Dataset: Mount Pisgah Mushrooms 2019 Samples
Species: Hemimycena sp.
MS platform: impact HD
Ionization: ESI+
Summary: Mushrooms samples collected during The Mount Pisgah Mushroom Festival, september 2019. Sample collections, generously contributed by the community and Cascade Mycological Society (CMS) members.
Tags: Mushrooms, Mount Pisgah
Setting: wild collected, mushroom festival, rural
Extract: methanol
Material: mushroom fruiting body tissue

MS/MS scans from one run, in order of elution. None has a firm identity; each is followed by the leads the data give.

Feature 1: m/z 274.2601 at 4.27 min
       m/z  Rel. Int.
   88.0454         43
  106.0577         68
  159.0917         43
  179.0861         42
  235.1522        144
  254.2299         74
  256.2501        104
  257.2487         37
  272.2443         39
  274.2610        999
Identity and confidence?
Mass differences fit H2O to 256.2501.

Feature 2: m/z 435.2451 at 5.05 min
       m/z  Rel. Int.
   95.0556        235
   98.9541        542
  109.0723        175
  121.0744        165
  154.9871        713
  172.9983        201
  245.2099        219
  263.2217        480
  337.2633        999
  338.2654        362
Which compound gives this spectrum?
Not annotated.

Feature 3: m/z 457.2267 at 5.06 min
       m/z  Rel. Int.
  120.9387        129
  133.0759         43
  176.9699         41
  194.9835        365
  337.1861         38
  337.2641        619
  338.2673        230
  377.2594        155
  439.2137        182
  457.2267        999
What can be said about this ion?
Mass differences fit H2O to 439.2137, HPO3 to 377.2594.

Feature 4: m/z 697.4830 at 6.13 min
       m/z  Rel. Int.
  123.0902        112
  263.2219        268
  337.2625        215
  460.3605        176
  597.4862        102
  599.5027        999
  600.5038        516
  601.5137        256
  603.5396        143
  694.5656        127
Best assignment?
C39H70O8P+; most likely C39H69O8P as [M+H]+. No structure assigned.

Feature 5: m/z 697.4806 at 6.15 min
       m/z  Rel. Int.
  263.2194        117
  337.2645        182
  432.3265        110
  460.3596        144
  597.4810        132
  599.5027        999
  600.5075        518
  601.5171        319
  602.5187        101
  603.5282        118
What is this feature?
Probably PA 36:4, C39H69O8P, as [M+H]+. A better scan would help confirm this. (p = 0.79).
Peak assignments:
599.5027 C39H67O4+ loss of H3PO4
601.5171 C39H69O4+ loss of HO4P

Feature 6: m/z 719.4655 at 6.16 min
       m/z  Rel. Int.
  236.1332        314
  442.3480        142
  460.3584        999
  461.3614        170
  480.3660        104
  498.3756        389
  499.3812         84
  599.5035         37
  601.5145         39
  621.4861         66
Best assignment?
Tentative composition C39H69NaO8P+. A better scan would help confirm this.

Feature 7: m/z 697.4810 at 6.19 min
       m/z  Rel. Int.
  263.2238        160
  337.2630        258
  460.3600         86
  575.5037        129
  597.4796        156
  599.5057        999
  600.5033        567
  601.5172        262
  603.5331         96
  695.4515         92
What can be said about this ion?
Probably PA 36:4, C39H69O8P, as [M+H]+. A better scan would help confirm this. (p = 0.79).
Peak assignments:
575.5037 C37H67O4+
599.5057 C39H67O4+ loss of H3PO4
601.5172 C39H69O4+ loss of HO4P

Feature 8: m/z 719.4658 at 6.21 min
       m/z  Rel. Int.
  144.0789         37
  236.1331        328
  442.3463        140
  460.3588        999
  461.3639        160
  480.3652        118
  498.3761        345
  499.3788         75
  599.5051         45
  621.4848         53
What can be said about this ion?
Tentative composition C39H69NaO8P+. A better scan would help confirm this.

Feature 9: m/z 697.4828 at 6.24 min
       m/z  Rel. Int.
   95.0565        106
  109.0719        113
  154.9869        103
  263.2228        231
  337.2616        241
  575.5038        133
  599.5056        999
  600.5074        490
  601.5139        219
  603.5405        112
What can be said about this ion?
C39H70O8P+; most likely C39H69O8P as [M+H]+. No structure assigned.

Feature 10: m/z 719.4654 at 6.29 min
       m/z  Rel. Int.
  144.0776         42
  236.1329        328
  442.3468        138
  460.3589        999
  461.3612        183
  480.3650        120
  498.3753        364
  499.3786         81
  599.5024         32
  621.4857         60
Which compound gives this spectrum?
Tentative composition C39H69NaO8P+. A better scan would help confirm this.

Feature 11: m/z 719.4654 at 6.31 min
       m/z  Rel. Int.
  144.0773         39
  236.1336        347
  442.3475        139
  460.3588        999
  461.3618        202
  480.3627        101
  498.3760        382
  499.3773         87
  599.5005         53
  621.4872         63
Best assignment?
Tentative composition C39H69NaO8P+. A better scan would help confirm this.

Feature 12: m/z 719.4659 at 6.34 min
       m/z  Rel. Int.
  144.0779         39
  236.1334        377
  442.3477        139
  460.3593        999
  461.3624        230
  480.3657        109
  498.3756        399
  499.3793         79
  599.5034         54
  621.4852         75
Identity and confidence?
Tentative composition C39H69NaO8P+. A better scan would help confirm this.

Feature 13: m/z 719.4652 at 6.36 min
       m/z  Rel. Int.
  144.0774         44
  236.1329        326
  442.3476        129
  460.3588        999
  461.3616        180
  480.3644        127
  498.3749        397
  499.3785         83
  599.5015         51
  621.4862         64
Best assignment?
Tentative composition C39H69NaO8P+. A better scan would help confirm this.

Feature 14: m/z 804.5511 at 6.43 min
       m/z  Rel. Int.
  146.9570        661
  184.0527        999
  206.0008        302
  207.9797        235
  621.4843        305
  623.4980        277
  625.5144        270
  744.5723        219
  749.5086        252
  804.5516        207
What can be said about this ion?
Tentatively the lipid PC 36:4 (C44H80NO8P, [M+Na]+). A better scan would help confirm this. (p = 0.56).
Peak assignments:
206.0008 C9H5NO3P+

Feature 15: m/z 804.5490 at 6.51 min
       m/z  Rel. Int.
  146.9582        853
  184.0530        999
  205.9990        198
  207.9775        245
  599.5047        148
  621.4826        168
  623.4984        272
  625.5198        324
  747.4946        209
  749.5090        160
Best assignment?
Tentative composition C44H80NNaO8P+. A better scan would help confirm this. (p = 0.69).
Peak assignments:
207.9775 C6H4NNaO4P+
599.5047 C39H67O4+
747.4946 C41H73NaO8P+ loss of C3H7N
